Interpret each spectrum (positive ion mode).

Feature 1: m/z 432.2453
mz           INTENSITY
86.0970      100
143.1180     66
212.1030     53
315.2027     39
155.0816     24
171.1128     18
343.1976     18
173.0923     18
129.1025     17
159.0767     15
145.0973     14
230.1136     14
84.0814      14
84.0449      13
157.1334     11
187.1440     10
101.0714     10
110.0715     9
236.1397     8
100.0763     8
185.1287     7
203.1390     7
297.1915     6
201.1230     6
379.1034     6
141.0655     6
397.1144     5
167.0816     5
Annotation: Ion C18H34N5O7+, likely [M+H]+ of C18H33N5O7; structure open. Confidence 0.82. Observed at 132 s.
Assigned peaks: 84.0449 C4H6NO+; 84.0814 C5H10N+; 86.0970 C5H12N+; 100.0763 C5H10NO+; 101.0714 C4H9N2O+; 110.0715 C5H8N3+; 129.1025 C6H13N2O+; 141.0655 C6H9N2O2+; 143.1180 C7H15N2O+; 145.0973 C6H13N2O2+; 155.0816 C7H11N2O2+; 157.1334 C8H17N2O+; 159.0767 C6H11N2O3+; 167.0816 C8H11N2O2+; 171.1128 C8H15N2O2+; 173.0923 C7H13N2O3+; 185.1287 C9H17N2O2+; 187.1440 C9H19N2O2+; 201.1230 C9H17N2O3+; 203.1390 C9H19N2O3+; 212.1030 C9H14N3O3+; 230.1136 C9H16N3O4+; 236.1397 C12H18N3O2+; 315.2027 C14H27N4O4+; 343.1976 C15H27N4O5+ (C3H7NO2 lost)

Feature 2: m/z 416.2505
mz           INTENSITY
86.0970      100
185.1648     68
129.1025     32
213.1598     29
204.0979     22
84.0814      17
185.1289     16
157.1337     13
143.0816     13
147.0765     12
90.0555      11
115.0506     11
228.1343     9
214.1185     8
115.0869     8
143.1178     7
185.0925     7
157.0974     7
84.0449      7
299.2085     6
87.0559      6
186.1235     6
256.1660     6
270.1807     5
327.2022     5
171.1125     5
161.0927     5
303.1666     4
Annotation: Ion C18H34N5O6+, likely [M+H]+ of C18H33N5O6; structure open. Confidence 0.81. Observed at 131 s.
Chance of each structure for C18H33N5O6 [M+H]+: CC(C)CC(N)C(=O)NC(C)C(=O)NC(C)C(=O)NC(C)C(=O)NC(C)C(=O)O (10%); none of these (90%)
Assigned peaks: 84.0449 C4H6NO+; 84.0814 C5H10N+; 86.0970 C5H12N+; 87.0559 C3H7N2O+; 90.0555 C3H8NO2+; 115.0506 C4H7N2O2+; 115.0869 C5H11N2O+; 129.1025 C6H13N2O+; 143.0816 C6H11N2O2+; 143.1178 C7H15N2O+; 147.0765 C5H11N2O3+; 157.0974 C7H13N2O2+; 157.1337 C8H17N2O+; 161.0927 C6H13N2O3+; 171.1125 C8H15N2O2+; 185.0925 C8H13N2O3+; 185.1289 C9H17N2O2+; 185.1648 C10H21N2O+; 186.1235 C8H16N3O2+; 204.0979 C7H14N3O4+; 213.1598 C11H21N2O2+; 214.1185 C9H16N3O3+; 228.1343 C10H18N3O3+; 256.1660 C12H22N3O3+; 270.1807 C13H24N3O3+; 299.2085 C14H27N4O3+; 303.1666 C12H23N4O5+; 327.2022 C15H27N4O4+ (C3H7NO2 lost)

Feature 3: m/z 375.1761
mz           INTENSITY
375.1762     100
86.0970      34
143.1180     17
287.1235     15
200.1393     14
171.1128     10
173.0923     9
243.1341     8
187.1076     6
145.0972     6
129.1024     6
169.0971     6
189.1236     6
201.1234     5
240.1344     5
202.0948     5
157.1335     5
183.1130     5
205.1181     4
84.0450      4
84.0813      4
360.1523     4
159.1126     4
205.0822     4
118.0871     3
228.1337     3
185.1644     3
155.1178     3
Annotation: Ion formula probably C16H27N2O8+. Confidence 0.61. Observed at 94 s.
Assigned peaks: 84.0450 C4H6NO+; 84.0813 C5H10N+; 86.0970 C5H12N+; 118.0871 C5H12NO2+; 129.1024 C6H13N2O+; 143.1180 C7H15N2O+; 145.0972 C6H13N2O2+; 155.1178 C8H15N2O+; 157.1335 C8H17N2O+; 159.1126 C7H15N2O2+; 169.0971 C8H13N2O2+; 171.1128 C8H15N2O2+; 173.0923 C7H13N2O3+; 183.1130 C9H15N2O2+; 185.1644 C10H21N2O+; 187.1076 C8H15N2O3+; 189.1236 C8H17N2O3+; 201.1234 C9H17N2O3+; 205.0822 C7H13N2O5+; 205.1181 C8H17N2O4+; 243.1341 C11H19N2O4+; 287.1235 C12H19N2O6+ (C4H8O2 lost); 360.1523 C15H24N2O8+•; 375.1762 C16H27N2O8+ (precursor)

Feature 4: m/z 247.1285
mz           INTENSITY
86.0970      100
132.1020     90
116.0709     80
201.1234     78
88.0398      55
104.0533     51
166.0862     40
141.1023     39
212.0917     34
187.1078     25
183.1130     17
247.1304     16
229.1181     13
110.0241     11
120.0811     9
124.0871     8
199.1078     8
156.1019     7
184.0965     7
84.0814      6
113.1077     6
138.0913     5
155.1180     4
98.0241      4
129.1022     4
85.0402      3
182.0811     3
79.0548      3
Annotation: Tentatively Asp-Ile, CCC(C)C(NC(=O)C(N)CC(=O)O)C(=O)O or a related isomer (C10H18N2O5, [M+H]+). Class: Carboxylic acids and derivatives. Confidence 0.62. Observed at 114 s.
Chance of each structure for C10H18N2O5 [M+H]+: Asp-Ile, CCC(C)C(NC(=O)C(N)CC(=O)O)C(=O)O (62%); aspartylleucine, CC(C)CC(NC(=O)C(N)CC(=O)O)C(=O)O (11%); none of these (27%)
Assigned peaks: 84.0814 C5H10N+; 86.0970 C5H12N+; 88.0398 C3H6NO2+; 98.0241 C4H4NO2+; 110.0241 C5H4NO2+; 113.1077 C6H13N2+; 116.0709 C5H10NO2+; 120.0811 C8H10N+; 129.1022 C6H13N2O+; 132.1020 C6H14NO2+; 138.0913 C8H12NO+; 141.1023 C7H13N2O+; 155.1180 C8H15N2O+ (C2H4O4 lost); 156.1019 C8H14NO2+ (C2H5NO3 lost); 166.0862 C9H12NO2+ (CH7NO3 lost); 183.1130 C9H15N2O2+ (CH2O2 + H2O lost); 184.0965 C9H14NO3+ (CH5NO2 lost); 187.1078 C8H15N2O3+ (C2H4O2 lost); 199.1078 C9H15N2O3+ (CH4O2 lost); 201.1234 C9H17N2O3+ (CH2O2 lost); 212.0917 C10H14NO4+ (H2O + NH3 lost); 229.1181 C10H17N2O4+ (H2O lost); 247.1304 C10H19N2O5+ (precursor)

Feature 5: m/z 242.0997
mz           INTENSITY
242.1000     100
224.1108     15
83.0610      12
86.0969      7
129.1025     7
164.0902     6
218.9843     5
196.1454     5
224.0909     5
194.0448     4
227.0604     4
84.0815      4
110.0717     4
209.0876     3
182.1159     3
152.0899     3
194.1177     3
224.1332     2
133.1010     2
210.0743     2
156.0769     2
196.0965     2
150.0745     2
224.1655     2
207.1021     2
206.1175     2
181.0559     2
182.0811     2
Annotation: Ion formula probably C9H17NNaO5+. This ion alone may not settle the call. Observed at 88 s.

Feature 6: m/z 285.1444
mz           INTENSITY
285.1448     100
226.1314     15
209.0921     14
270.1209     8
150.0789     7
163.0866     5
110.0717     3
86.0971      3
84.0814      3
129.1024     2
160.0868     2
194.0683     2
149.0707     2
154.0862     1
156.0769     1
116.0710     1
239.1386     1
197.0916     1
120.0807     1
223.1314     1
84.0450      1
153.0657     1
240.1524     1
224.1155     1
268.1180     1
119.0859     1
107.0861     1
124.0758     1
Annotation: [M+H]+ of C13H20N2O5, probably Palythene, CC=CNC1=C(OC)C(=NCC(=O)O)CC(O)(CO)C1. Class: Carboxylic acids and derivatives. Confidence 0.71. Observed at 135 s.
Chance of each structure for C13H20N2O5 [M+H]+: Palythene, CC=CNC1=C(OC)C(=NCC(=O)O)CC(O)(CO)C1 (71%); none of these (29%)
Assigned peaks: 84.0450 C4H6NO+; 84.0814 C5H10N+; 86.0971 C5H12N+; 107.0861 C8H11+; 116.0710 C5H10NO2+; 119.0859 C9H11+; 120.0807 C8H10N+; 124.0758 C7H10NO+; 129.1024 C6H13N2O+; 149.0707 C8H9N2O+; 150.0789 C8H10N2O+•; 153.0657 C7H9N2O2+; 154.0862 C8H12NO2+; 163.0866 C9H11N2O+; 194.0683 C9H10N2O3+•; 197.0916 C9H13N2O3+ (C4H8O2 lost); 209.0921 C10H13N2O3+ (C3H8O2 lost); 226.1314 C11H18N2O3+•; 239.1386 C12H19N2O3+ (CH2O2 lost); 268.1180 C13H18NO5+ (NH3 lost); 270.1209 C12H18N2O5+•; 285.1448 C13H21N2O5+ (precursor)

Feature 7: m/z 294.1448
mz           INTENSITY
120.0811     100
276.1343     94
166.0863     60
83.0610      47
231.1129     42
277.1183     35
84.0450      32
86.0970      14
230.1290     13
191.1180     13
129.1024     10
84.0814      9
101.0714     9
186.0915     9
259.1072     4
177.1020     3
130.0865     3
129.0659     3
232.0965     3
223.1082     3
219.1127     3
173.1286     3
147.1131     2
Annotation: Tentatively Gln-Phe, NC(=O)CCC(N)C(=O)NC(Cc1ccccc1)C(=O)O or a related isomer (C14H19N3O4, [M+H]+). Class: Carboxylic acids and derivatives. Confidence 0.68. Observed at 142 s.
Chance of each structure for C14H19N3O4 [M+H]+: Gln-Phe, NC(=O)CCC(N)C(=O)NC(Cc1ccccc1)C(=O)O (68%); none of these (32%)
Assigned peaks: 83.0610 C4H7N2+; 84.0450 C4H6NO+; 84.0814 C5H10N+; 86.0970 C5H12N+; 101.0714 C4H9N2O+; 120.0811 C8H10N+; 129.1024 C6H13N2O+; 166.0863 C9H12NO2+; 186.0915 C12H12NO+; 191.1180 C11H15N2O+; 230.1290 C13H16N3O+ (CH2O2 + H2O lost); 231.1129 C13H15N2O2+ (CH5NO2 lost); 259.1072 C14H15N2O3+ (H2O + NH3 lost); 276.1343 C14H18N3O3+ (H2O lost); 277.1183 C14H17N2O4+ (NH3 lost)

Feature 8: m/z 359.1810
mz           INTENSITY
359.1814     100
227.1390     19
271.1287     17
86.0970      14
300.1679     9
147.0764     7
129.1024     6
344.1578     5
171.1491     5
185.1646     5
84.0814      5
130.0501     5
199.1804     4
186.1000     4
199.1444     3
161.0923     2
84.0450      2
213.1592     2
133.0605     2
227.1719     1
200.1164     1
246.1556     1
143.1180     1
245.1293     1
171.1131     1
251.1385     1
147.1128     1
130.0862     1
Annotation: Ion formula probably C16H27N2O7+. Confidence 0.59. Observed at 106 s.
Assigned peaks: 84.0450 C4H6NO+; 84.0814 C5H10N+; 86.0970 C5H12N+; 129.1024 C6H13N2O+; 130.0501 C5H8NO3+; 130.0862 C6H12NO2+; 133.0605 C4H9N2O3+; 143.1180 C7H15N2O+; 147.0764 C5H11N2O3+; 147.1128 C6H15N2O2+; 161.0923 C6H13N2O3+; 171.1131 C8H15N2O2+; 171.1491 C9H19N2O+; 185.1646 C10H21N2O+; 199.1444 C10H19N2O2+; 199.1804 C11H23N2O+; 213.1592 C11H21N2O2+; 227.1390 C11H19N2O3+; 245.1293 C14H17N2O2+; 251.1385 C13H19N2O3+; 271.1287 C12H19N2O5+ (C4H8O2 lost); 300.1679 C14H24N2O5+•; 344.1578 C15H24N2O7+•; 359.1814 C16H27N2O7+ (precursor)

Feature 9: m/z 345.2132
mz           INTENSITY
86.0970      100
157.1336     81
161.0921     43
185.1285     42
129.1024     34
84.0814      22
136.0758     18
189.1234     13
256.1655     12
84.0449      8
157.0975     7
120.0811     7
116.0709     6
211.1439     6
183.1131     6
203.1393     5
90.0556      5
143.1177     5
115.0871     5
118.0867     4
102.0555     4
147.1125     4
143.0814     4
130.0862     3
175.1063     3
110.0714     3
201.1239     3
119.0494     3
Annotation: Ion C15H29N4O5+, likely [M+H]+ of C15H28N4O5; structure open. Confidence 0.88. Observed at 139 s.
Assigned peaks: 84.0449 C4H6NO+; 84.0814 C5H10N+; 86.0970 C5H12N+; 90.0556 C3H8NO2+; 102.0555 C4H8NO2+; 115.0871 C5H11N2O+; 116.0709 C5H10NO2+; 118.0867 C5H12NO2+; 120.0811 C8H10N+; 129.1024 C6H13N2O+; 136.0758 C8H10NO+; 143.1177 C7H15N2O+; 157.0975 C7H13N2O2+; 157.1336 C8H17N2O+; 161.0921 C6H13N2O3+; 183.1131 C9H15N2O2+; 185.1285 C9H17N2O2+; 189.1234 C8H17N2O3+; 203.1393 C9H19N2O3+; 211.1439 C11H19N2O2+; 256.1655 C12H22N3O3+ (C3H7NO2 lost)

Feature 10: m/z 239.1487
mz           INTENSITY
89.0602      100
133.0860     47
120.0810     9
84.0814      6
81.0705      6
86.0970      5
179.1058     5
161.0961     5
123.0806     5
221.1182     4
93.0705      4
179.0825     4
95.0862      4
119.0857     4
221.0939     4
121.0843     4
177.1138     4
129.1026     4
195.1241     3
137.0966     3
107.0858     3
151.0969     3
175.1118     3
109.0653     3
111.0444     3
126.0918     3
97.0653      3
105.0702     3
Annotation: Tentatively pentaethylene glycol, OCCOCCOCCOCCOCCO or a related isomer (C10H22O6, [M+H]+). Class: Organooxygen compounds. Confidence 0.58. Observed at 110 s.
Chance of each structure for C10H22O6 [M+H]+: pentaethylene glycol, OCCOCCOCCOCCOCCO (43%); none of these (57%)
Assigned peaks: 81.0705 C6H9+; 89.0602 C4H9O2+; 93.0705 C7H9+; 95.0862 C7H11+; 123.0806 C8H11O+; 133.0860 C6H13O3+

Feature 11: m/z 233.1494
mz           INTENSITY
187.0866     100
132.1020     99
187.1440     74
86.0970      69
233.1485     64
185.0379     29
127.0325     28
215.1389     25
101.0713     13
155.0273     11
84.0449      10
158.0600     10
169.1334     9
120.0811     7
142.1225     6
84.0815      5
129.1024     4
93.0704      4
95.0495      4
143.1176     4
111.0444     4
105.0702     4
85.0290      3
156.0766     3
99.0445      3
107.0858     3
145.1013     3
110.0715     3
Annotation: Ion C10H21N2O4+, likely [M+H]+ of C10H20N2O4; structure open. Class: Carboxylic acids and derivatives. Confidence 0.98. Observed at 99 s.
Chance of each structure for C10H20N2O4 [M+H]+: Threonylleucine, CC(C)CC(NC(=O)C(N)C(C)O)C(=O)O (6%); Thr-Ile, CCC(C)C(NC(=O)C(N)C(C)O)C(=O)O (4%); none of these (90%)
Assigned peaks: 84.0449 C4H6NO+; 84.0815 C5H10N+; 86.0970 C5H12N+; 93.0704 C7H9+; 95.0495 C6H7O+; 101.0713 C4H9N2O+; 120.0811 C8H10N+; 129.1024 C6H13N2O+; 132.1020 C6H14NO2+; 142.1225 C8H16NO+ (C2H5NO3 lost); 143.1176 C7H15N2O+ (C3H6O3 lost); 169.1334 C9H17N2O+ (CH2O2 + H2O lost); 187.1440 C9H19N2O2+ (CH2O2 lost); 215.1389 C10H19N2O3+ (H2O lost); 233.1485 C10H21N2O4+ (precursor)

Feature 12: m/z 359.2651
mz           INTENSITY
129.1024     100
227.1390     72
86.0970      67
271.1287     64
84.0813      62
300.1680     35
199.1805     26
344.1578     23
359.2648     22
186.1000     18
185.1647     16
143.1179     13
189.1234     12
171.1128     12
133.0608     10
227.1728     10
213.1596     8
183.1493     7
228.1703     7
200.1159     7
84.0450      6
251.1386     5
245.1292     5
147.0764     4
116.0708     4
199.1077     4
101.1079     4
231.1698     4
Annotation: Ion C17H35N4O4+, likely [M+H]+ of C17H34N4O4; structure open. Confidence 0.77. Observed at 130 s.
Assigned peaks: 84.0450 C4H6NO+; 84.0813 C5H10N+; 86.0970 C5H12N+; 129.1024 C6H13N2O+; 133.0608 C4H9N2O3+; 143.1179 C7H15N2O+; 171.1128 C8H15N2O2+; 183.1493 C10H19N2O+; 185.1647 C10H21N2O+; 189.1234 C8H17N2O3+; 199.1805 C11H23N2O+; 213.1596 C11H21N2O2+; 227.1390 C11H19N2O3+; 228.1703 C11H22N3O2+; 359.2648 C17H35N4O4+ (precursor)

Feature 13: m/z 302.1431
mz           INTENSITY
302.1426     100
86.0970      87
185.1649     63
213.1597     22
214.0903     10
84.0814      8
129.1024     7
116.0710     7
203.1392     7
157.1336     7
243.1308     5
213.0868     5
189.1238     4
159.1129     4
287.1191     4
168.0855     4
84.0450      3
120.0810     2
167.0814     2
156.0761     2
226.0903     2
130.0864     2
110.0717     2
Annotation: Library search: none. Formula: undetermined. By mass alone: 116.0710 C5H10NO2+, 86.0970 C5H12N+, 84.0814 C5H10N+. Observed at 125 s.

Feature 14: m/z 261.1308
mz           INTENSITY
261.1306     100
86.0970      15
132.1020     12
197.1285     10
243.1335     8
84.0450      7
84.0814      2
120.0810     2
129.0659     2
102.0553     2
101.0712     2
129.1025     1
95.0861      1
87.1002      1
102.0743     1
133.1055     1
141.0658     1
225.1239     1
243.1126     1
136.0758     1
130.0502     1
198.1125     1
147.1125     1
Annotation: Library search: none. Formula: undetermined. By mass alone: 141.0658 C6H9N2O2+, 136.0758 C8H10NO+, 132.1020 C6H14NO2+, 129.1025 C6H13N2O+, 129.0659 C5H9N2O2+, 120.0810 C8H10N+, 102.0553 C4H8NO2+, 101.0712 C4H9N2O+, 95.0861 C7H11+, 86.0970 C5H12N+, 84.0814 C5H10N+, 84.0450 C4H6NO+. Observed at 128 s.

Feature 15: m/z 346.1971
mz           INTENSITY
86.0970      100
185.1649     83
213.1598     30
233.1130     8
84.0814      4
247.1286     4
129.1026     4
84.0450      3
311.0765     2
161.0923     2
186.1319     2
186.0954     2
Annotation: Ion C15H28N3O6+, likely [M+H]+ of C15H27N3O6; structure open. Class: Polypeptides. Confidence 0.99. Observed at 97 s.
Chance of each structure for C15H27N3O6 [M+H]+: Leu-Val-Asp, CC(C)CC(N)C(=O)NC(C(=O)NC(CC(=O)O)C(=O)O)C(C)C (30%); Ile-Val-Asp, CCC(C)C(N)C(=O)NC(C(=O)NC(CC(=O)O)C(=O)O)C(C)C (10%); none of these (60%)
Assigned peaks: 84.0814 C5H10N+; 86.0970 C5H12N+; 185.1649 C10H21N2O+; 213.1598 C11H21N2O2+; 233.1130 C9H17N2O5+; 247.1286 C10H19N2O5+ (C5H9NO lost)

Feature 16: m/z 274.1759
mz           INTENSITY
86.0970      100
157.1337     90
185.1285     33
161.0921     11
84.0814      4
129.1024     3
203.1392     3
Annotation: Ion C12H24N3O4+, likely [M+H]+ of C12H23N3O4; structure open. Class: Polypeptides. Confidence 0.99. Observed at 93 s.
Chance of each structure for C12H23N3O4 [M+H]+: Ile-Ala-Ala, CCC(C)C(N)C(=O)NC(C)C(=O)NC(C)C(=O)O (13%); Leu-Ala-Ala, CC(C)CC(N)C(=O)NC(C)C(=O)NC(C)C(=O)O (7%); Ala-Ile-Ala, CCC(C)C(NC(=O)C(C)N)C(=O)NC(C)C(=O)O (5%); Ala-Leu-Ala, CC(C)CC(NC(=O)C(C)N)C(=O)NC(C)C(=O)O (3%); none of these (72%)
Assigned peaks: 86.0970 C5H12N+; 157.1337 C8H17N2O+; 161.0921 C6H13N2O3+; 185.1285 C9H17N2O2+ (C3H7NO2 lost)

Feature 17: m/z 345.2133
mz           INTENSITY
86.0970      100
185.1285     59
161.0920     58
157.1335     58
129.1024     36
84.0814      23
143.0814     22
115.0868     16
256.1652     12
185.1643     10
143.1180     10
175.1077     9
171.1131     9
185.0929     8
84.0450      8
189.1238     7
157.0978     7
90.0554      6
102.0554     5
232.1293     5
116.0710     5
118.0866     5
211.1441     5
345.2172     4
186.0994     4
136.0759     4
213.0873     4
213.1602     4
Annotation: Ion C15H29N4O5+, likely [M+H]+ of C15H28N4O5; structure open. Confidence 0.86. Observed at 109 s.
Assigned peaks: 84.0450 C4H6NO+; 84.0814 C5H10N+; 86.0970 C5H12N+; 90.0554 C3H8NO2+; 102.0554 C4H8NO2+; 115.0868 C5H11N2O+; 116.0710 C5H10NO2+; 118.0866 C5H12NO2+; 129.1024 C6H13N2O+; 143.0814 C6H11N2O2+; 143.1180 C7H15N2O+; 157.0978 C7H13N2O2+; 157.1335 C8H17N2O+; 161.0920 C6H13N2O3+; 171.1131 C8H15N2O2+; 175.1077 C7H15N2O3+; 185.0929 C8H13N2O3+; 185.1285 C9H17N2O2+; 185.1643 C10H21N2O+; 189.1238 C8H17N2O3+; 211.1441 C11H19N2O2+; 232.1293 C9H18N3O4+; 256.1652 C12H22N3O3+ (C3H7NO2 lost); 345.2172 C15H29N4O5+ (precursor)

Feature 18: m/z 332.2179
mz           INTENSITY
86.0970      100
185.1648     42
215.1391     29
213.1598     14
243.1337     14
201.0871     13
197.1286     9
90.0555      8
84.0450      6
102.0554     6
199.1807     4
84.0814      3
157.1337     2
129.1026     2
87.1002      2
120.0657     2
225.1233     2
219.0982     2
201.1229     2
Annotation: Tentatively Leu-Val-Thr, CC(C)CC(N)C(=O)NC(C(=O)NC(C(=O)O)C(C)O)C(C)C or a related isomer (C15H29N3O5, [M+H]+). Class: Polypeptides. Confidence 0.50. Observed at 120 s.
Chance of each structure for C15H29N3O5 [M+H]+: Leu-Val-Thr, CC(C)CC(N)C(=O)NC(C(=O)NC(C(=O)O)C(C)O)C(C)C (9%); Val-Leu-Thr, CC(C)CC(NC(=O)C(N)C(C)C)C(=O)NC(C(=O)O)C(C)O (5%); Ile-Val-Thr, CCC(C)C(N)C(=O)NC(C(=O)NC(C(=O)O)C(C)O)C(C)C (4%); none of these (82%)
Assigned peaks: 84.0450 C4H6NO+; 86.0970 C5H12N+; 90.0555 C3H8NO2+; 102.0554 C4H8NO2+; 185.1648 C10H21N2O+; 197.1286 C10H17N2O2+; 199.1807 C11H23N2O+; 201.0871 C8H13N2O4+; 213.1598 C11H21N2O2+; 215.1391 C10H19N2O3+; 243.1337 C11H19N2O4+ (C4H11NO lost)

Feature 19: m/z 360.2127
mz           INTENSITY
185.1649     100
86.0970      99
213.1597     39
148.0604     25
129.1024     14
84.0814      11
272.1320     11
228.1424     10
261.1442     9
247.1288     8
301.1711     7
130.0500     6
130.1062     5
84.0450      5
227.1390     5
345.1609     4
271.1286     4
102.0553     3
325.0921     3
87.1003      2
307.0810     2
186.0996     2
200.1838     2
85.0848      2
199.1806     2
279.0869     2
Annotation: Tentatively Ile-Val-Glu, CCC(C)C(N)C(=O)NC(C(=O)NC(CCC(=O)O)C(=O)O)C(C)C or a related isomer (C16H29N3O6, [M+H]+). Class: Polypeptides. Confidence 0.51. Observed at 128 s.
Chance of each structure for C16H29N3O6 [M+H]+: Leu-Val-Glu, CC(C)CC(N)C(=O)NC(C(=O)NC(CCC(=O)O)C(=O)O)C(C)C (18%); Ile-Val-Glu, CCC(C)C(N)C(=O)NC(C(=O)NC(CCC(=O)O)C(=O)O)C(C)C (9%); Val-Leu-Glu, CC(C)CC(NC(=O)C(N)C(C)C)C(=O)NC(CCC(=O)O)C(=O)O (4%); none of these (69%)
Assigned peaks: 84.0450 C4H6NO+; 84.0814 C5H10N+; 86.0970 C5H12N+; 129.1024 C6H13N2O+; 130.0500 C5H8NO3+; 148.0604 C5H10NO4+; 185.1649 C10H21N2O+; 213.1597 C11H21N2O2+; 227.1390 C11H19N2O3+; 247.1288 C10H19N2O5+; 261.1442 C11H21N2O5+ (C5H9NO lost)

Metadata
Source given for the study: environmental samples
Instrument: Q Exactive
This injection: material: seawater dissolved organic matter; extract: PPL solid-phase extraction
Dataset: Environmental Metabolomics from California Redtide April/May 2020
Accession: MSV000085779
